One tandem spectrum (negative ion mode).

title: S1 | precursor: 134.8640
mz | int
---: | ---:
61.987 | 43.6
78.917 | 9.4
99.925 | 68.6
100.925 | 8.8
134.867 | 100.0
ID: Likely inorganic or metal-containing ion. The spectrum may be mixed. Observed at 7.3 min. Collision energy 40.

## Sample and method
Source: Homo sapiens
Instrument: Thermo Q Exactive HF-X Orbitrap
Study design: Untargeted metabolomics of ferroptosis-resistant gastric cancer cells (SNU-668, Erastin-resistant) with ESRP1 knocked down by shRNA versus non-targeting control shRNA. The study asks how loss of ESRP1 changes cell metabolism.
Genotype: ESRP1 knockdown (shRNA)
Method: negative ion mode
Material: gastric cancer cells
Strain: SNU-668 Erastin-resistant
Run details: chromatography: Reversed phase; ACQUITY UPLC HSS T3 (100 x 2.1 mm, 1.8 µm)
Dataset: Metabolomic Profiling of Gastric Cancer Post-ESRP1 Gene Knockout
